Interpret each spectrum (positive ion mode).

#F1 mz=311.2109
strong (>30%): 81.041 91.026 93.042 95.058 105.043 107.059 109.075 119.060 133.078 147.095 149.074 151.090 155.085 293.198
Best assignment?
Neutral losses: H2O to 293.198. By mass alone: 155.085 C12H11+, 119.060 C7H7N2+, 109.075 C6H9N2+. It comes off at 243 s.

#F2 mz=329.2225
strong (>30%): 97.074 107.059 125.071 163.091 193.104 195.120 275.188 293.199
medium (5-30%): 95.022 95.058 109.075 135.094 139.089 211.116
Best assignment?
By mass alone: 125.071 C6H9N2O+. It comes off at 243 s.

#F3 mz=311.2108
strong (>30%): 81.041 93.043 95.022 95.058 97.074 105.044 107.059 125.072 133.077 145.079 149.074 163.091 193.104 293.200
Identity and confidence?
Neutral losses: H2O to 293.200. It comes off at 244 s.

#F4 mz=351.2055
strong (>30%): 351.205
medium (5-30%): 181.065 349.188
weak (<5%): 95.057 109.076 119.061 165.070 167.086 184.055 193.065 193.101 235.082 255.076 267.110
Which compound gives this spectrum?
By mass alone: 119.061 C7H7N2+, 109.076 C6H9N2+. It comes off at 244 s.

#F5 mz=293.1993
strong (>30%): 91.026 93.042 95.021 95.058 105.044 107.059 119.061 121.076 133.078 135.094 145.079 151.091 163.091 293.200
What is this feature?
By mass alone: 121.076 C7H9N2+, 119.061 C7H7N2+, 105.044 C6H5N2+. It comes off at 244 s.

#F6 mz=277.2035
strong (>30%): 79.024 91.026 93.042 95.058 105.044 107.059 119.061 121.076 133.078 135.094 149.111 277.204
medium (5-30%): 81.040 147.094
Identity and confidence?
By mass alone: 121.076 C7H9N2+, 119.061 C7H7N2+. It comes off at 245 s.

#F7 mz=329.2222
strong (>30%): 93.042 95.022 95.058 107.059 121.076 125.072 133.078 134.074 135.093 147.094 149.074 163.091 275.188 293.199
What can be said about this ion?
Neutral losses: 2 H2O to 293.199. By mass alone: 121.076 C7H9N2+. It comes off at 245 s.

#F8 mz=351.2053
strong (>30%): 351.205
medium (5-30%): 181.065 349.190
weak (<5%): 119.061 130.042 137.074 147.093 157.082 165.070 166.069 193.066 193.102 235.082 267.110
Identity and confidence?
No confident match or formula. It comes off at 246 s.

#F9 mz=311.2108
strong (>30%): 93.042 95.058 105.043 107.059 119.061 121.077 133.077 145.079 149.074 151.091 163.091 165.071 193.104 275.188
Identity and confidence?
Neutral losses: 2 H2O to 275.188. By mass alone: 119.061 C7H7N2+. It comes off at 246 s.

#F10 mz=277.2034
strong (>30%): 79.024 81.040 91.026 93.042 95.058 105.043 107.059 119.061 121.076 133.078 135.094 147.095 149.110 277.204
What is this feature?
By mass alone: 121.076 C7H9N2+, 119.061 C7H7N2+. It comes off at 248 s.

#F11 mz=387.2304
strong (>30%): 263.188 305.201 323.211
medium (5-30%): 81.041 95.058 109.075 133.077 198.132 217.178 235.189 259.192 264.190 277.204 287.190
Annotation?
No confident match or formula. It comes off at 248 s.

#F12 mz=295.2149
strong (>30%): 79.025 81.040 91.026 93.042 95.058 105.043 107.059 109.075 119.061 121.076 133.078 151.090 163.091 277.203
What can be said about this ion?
Neutral losses: H2O to 277.203. By mass alone: 121.076 C7H9N2+, 119.061 C7H7N2+, 109.075 C6H9N2+. It comes off at 249 s.

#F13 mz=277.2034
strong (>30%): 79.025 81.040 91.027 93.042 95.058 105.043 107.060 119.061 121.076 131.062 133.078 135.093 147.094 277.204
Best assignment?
By mass alone: 121.076 C7H9N2+, 119.061 C7H7N2+, 107.060 C6H7N2+. It comes off at 249 s.

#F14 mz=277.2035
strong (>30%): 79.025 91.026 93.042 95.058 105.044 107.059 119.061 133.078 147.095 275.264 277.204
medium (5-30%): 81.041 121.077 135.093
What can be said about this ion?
By mass alone: 119.061 C7H7N2+. It comes off at 252 s.

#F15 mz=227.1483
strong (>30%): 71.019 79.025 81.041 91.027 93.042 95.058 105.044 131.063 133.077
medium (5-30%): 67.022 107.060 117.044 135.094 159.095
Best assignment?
By mass alone: 107.060 C6H7N2+. It comes off at 253 s.

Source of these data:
Sample origin: Ramaria formosa
MS platform: impact HD
Extract: methanol
Material: mushroom fruiting body tissue
Setting: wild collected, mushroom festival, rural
Study: Mount Pisgah Mushrooms 2019 Samples
Repository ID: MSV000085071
